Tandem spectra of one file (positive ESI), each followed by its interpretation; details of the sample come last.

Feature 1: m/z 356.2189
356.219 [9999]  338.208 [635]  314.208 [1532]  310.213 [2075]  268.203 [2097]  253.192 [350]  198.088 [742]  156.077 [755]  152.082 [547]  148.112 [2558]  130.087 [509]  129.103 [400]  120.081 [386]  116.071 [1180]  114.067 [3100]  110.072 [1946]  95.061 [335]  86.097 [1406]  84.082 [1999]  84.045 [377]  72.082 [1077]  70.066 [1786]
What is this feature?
Mass differences fit C2H2O to 314.208, CH2O2 to 310.213. Tentatively N(alpha)-acetyl-N(tele)-(1,4-dihydroxynonan-3-yl)-histidine, CCCCCC(O)C(CCO)n1cnc(CC(NC(C)=O)C(=O)O)c1 (C17H29N3O5, [M+H]+). Class: Carboxylic acids and derivatives. Confidence 0.54. tR 550 s.
Ranked candidates for C17H29N3O5 [M+H]+: N(alpha)-acetyl-N(tele)-(1,4-dihydroxynonan-3-yl)-histidine, CCCCCC(O)C(CCO)n1cnc(CC(NC(C)=O)C(=O)O)c1 0.54; not listed 0.46

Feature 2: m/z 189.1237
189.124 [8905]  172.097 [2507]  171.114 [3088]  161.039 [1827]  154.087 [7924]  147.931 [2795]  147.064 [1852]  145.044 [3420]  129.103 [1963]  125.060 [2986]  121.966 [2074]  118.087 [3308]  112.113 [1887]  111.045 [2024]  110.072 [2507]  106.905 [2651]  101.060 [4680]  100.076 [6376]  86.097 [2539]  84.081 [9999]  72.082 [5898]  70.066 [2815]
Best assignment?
Mass differences fit NH3 to 172.097, H2O to 171.114, H2O + NH3 to 154.087, C2H4O2 to 129.103. Assigned ions: 154.087 C8H12NO2+, 100.076 C5H10NO+, 84.081 C5H10N+. Likely formula C8H16N2O3 ([M+H]+, ion C8H17N2O3+). Confidence 0.80. tR 546 s.

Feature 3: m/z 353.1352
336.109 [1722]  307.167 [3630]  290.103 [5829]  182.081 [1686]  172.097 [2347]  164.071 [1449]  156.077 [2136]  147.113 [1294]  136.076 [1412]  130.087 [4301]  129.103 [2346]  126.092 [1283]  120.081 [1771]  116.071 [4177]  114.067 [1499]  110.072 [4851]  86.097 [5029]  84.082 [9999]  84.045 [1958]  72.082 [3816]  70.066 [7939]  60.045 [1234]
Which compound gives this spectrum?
Mass differences fit NH3 to 336.109. Tentative composition C16H21N2O7+. This scan alone may not settle the call. Confidence 0.89. tR 546 s.

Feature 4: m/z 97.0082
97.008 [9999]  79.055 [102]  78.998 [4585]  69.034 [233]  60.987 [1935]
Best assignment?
Mass differences fit H2O to 78.998, 2 H2O to 60.987. tR 555 s.

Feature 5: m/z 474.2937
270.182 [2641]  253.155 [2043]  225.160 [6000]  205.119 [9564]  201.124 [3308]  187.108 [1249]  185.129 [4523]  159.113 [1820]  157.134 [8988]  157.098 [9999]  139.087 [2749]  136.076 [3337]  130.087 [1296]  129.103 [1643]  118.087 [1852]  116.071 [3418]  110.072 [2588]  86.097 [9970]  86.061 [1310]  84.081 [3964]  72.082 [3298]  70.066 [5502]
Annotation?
Likely formula C21H39N5O7 ([M+H]+, ion C21H40N5O7+). Confidence 0.82. tR 554 s.

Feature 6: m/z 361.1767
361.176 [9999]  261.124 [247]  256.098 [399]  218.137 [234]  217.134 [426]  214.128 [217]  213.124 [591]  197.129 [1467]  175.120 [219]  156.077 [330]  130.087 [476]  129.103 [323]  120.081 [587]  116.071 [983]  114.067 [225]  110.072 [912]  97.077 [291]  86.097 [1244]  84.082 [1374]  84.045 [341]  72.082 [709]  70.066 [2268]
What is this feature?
Tentative composition C19H25N2O5+. Confidence 0.73. tR 552 s.

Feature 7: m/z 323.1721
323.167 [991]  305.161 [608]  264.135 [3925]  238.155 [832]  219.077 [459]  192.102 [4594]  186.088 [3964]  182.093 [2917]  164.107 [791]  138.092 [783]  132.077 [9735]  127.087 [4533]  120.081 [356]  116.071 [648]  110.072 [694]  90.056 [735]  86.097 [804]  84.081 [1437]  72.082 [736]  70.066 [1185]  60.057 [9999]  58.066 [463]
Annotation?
Fragments with one fitting formula: 116.071 C5H10NO2+, 110.072 C5H8N3+, 90.056 C3H8NO2+, 86.097 C5H12N+, 84.081 C5H10N+, 72.082 C4H10N+, 70.066 C4H8N+. Candidate ion formulas, none certain: C15H23N4O4+ 0.81. The first would be C15H22N4O4 as [M+H]+. tR 555 s.

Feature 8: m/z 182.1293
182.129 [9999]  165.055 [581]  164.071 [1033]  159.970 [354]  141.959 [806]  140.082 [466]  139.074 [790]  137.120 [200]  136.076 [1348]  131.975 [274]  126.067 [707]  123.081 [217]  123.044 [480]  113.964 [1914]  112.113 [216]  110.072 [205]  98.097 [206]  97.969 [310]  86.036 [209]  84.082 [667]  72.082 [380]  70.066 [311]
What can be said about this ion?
Mass differences fit C3H6 to 140.082, C4H8 to 126.067. Peaks explained: 140.082 C6H10N3O+, 136.076 C8H10NO+, 126.067 C5H8N3O+, 84.082 C5H10N+, 72.082 C4H10N+, 70.066 C4H8N+. Likely formula C9H15N3O ([M+H]+, ion C9H16N3O+). tR 551 s.

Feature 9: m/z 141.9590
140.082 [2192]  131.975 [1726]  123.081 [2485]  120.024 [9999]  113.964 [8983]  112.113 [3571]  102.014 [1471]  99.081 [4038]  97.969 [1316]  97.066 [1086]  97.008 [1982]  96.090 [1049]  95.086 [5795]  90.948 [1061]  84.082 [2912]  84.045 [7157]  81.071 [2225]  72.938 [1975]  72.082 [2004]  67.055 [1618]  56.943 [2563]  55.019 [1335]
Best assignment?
Reads as iron adduct ion (FeC3H4NO2+). This scan alone may not settle the call. Confidence 0.95. tR 548 s.

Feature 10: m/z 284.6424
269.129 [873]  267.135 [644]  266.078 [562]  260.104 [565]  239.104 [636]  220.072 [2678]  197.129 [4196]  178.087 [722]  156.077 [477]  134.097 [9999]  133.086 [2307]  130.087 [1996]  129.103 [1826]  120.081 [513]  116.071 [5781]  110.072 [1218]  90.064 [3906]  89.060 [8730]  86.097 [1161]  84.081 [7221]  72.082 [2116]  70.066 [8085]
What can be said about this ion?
Fragments with one fitting formula: 84.081 C5H10N+, 72.082 C4H10N+, 70.066 C4H8N+. tR 547 s.

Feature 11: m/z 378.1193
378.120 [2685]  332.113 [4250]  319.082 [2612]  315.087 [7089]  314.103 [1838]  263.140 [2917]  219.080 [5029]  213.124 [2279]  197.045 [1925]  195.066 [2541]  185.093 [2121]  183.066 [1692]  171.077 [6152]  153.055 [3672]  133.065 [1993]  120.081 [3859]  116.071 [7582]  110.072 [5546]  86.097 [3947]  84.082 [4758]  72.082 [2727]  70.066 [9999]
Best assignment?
Mass differences fit CH2O2 + H2O to 314.103. Fragments with one fitting formula: 171.077 C7H11N2O3+, 120.081 C8H10N+, 116.071 C5H10NO2+, 110.072 C5H8N3+, 86.097 C5H12N+, 84.082 C5H10N+, 72.082 C4H10N+, 70.066 C4H8N+. tR 553 s.

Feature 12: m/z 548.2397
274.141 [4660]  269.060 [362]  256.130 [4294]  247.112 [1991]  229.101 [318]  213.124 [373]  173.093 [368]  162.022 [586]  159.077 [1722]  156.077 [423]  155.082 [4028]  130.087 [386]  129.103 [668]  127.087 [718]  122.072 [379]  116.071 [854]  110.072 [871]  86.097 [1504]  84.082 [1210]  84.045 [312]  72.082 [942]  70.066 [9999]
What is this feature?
Fragment formulas: 274.141 C11H20N3O5+, 256.130 C11H18N3O4+, 155.082 C7H11N2O2+, 70.066 C4H8N+. Tentative composition C22H38N5O9S+. Confidence 0.77. tR 551 s.

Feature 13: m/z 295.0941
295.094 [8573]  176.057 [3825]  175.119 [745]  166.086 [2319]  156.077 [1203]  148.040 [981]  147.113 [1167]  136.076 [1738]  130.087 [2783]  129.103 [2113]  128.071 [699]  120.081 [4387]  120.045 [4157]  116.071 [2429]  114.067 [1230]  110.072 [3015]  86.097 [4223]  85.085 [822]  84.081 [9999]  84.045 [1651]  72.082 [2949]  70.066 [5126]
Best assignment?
Tentative composition C13H15N2O6+. Possibly formed in the source. Confidence 0.83. tR 548 s.

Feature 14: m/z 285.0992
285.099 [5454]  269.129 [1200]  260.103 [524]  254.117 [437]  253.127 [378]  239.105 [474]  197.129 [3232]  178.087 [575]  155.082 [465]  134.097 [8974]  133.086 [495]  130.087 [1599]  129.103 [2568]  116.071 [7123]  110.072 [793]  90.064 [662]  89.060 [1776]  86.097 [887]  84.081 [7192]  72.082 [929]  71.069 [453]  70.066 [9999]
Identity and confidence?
Fragments with one fitting formula: 134.097 C9H12N+, 130.087 C6H12NO2+, 129.103 C6H13N2O+, 116.071 C5H10NO2+, 89.060 C4H9O2+, 84.081 C5H10N+, 72.082 C4H10N+, 70.066 C4H8N+. Candidate ion formulas, none certain: C14H13N4O3+ 0.23. tR 548 s.

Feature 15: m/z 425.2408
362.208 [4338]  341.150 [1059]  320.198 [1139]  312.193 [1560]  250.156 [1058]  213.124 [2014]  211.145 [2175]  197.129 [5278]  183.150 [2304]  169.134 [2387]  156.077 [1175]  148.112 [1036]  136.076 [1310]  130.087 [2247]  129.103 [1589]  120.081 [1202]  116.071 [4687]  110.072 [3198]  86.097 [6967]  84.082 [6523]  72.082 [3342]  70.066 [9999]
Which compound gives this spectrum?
Main product ions: 362.208 C19H28N3O4+, 197.129 C10H17N2O2+, 116.071 C5H10NO2+, 86.097 C5H12N+, 84.082 C5H10N+, 70.066 C4H8N+. Tentative composition C20H33N4O6+. Confidence 0.79. tR 549 s.

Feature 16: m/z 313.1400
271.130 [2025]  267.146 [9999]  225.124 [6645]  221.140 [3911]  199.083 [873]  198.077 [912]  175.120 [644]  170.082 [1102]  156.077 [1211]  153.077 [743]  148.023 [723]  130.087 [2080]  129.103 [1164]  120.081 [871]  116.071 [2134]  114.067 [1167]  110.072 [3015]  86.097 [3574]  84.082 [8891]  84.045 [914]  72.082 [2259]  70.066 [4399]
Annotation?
Mass differences fit C2H2O to 271.130. Assigned ions: 225.124 C11H17N2O3+, 84.082 C5H10N+, 70.066 C4H8N+. Tentative composition C14H21N2O6+. Confidence 0.78. tR 549 s.

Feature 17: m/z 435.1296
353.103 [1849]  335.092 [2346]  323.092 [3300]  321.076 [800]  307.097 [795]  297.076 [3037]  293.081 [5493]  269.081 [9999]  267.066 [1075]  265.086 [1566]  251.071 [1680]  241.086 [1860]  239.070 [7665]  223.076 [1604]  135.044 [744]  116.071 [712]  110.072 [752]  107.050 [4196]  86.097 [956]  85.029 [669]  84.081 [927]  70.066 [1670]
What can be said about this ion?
Fragments with one fitting formula: 116.071 C5H10NO2+, 110.072 C5H8N3+, 107.050 C7H7O+, 86.097 C5H12N+, 85.029 C4H5O2+, 84.081 C5H10N+, 70.066 C4H8N+. Candidate ion formulas, none certain: C22H19N4O6+ 0.12. tR 554 s.

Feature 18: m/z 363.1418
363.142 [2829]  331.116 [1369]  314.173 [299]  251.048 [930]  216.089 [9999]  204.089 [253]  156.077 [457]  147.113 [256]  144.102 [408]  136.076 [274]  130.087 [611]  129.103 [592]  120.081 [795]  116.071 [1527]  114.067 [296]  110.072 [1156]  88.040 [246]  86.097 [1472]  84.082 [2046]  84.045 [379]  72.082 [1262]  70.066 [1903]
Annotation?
Mass differences fit CH4O to 331.116. Fragments with one fitting formula: 130.087 C6H12NO2+, 120.081 C8H10N+, 116.071 C5H10NO2+, 110.072 C5H8N3+, 86.097 C5H12N+, 84.082 C5H10N+, 72.082 C4H10N+, 70.066 C4H8N+. Candidate ion formulas, none certain: C15H19N6O5+ 0.28. tR 552 s.

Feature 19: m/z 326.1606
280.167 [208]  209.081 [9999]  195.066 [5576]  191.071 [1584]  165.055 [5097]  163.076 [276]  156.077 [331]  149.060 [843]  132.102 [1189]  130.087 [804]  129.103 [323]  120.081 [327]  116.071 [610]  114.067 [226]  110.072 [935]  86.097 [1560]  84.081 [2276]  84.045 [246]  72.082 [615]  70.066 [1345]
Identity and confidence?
Likely formula C16H23NO6 ([M+H]+, ion C16H24NO6+). Confidence 0.74. tR 554 s.

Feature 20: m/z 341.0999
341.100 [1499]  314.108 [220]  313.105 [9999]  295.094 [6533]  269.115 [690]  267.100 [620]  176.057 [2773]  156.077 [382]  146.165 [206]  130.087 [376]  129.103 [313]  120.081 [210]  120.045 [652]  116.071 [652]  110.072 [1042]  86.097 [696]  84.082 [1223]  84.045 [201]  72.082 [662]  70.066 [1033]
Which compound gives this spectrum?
Mass differences fit CH2O2 to 295.094. Likely formula C15H12N6O4 ([M+H]+, ion C15H13N6O4+). Class: Pteridines and derivatives. Confidence 0.76. tR 552 s.
Ranked candidates for C15H12N6O4 [M+H]+: Nc1nc2ncc(CN(C=O)c3ccc(C(=O)O)cc3)nc2c(=O)[nH]1 0.44; Nc1nc2ncc(CNc3ccc(C(=O)C(=O)O)cc3)nc2c(=O)[nH]1 0.12; Nc1nc2ncc(CNc3ccc(C(=O)OC=O)cc3)nc2c(=O)[nH]1 (in silico) 0.03; not listed 0.41

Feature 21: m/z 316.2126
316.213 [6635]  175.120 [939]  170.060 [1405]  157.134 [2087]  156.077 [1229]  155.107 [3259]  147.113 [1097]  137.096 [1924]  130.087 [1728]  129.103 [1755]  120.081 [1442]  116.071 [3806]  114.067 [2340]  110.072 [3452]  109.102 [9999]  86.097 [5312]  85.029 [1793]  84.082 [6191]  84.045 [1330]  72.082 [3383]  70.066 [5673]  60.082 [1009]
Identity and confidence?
Fragments: 109.102 C8H13+, 86.097 C5H12N+, 84.082 C5H10N+, 70.066 C4H8N+. A weak lead: CAR 9:1;O, C16H29NO5, [M+H]+. Confidence 0.58. tR 550 s.

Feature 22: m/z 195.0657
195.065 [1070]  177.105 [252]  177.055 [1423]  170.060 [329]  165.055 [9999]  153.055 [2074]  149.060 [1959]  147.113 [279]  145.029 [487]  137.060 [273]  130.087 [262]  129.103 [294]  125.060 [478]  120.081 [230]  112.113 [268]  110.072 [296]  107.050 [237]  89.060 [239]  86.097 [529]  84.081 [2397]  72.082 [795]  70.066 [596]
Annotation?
Mass differences fit H2O to 177.055, CH2O to 165.055, C2H2O to 153.055, CH2O2 to 149.060. tR 551 s.

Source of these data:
Organism or sample type: Mus musculus
MS platform: Q-Exactive
Preparation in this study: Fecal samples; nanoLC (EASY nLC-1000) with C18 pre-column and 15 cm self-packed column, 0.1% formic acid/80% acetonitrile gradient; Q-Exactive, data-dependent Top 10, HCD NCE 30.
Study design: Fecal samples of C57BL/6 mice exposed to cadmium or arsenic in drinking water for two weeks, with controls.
This injection: material: feces; strain: C57BL/6; method: nanoLC Q-Exactive positive DDA; time: 2 weeks exposure; medium: drinking water
Data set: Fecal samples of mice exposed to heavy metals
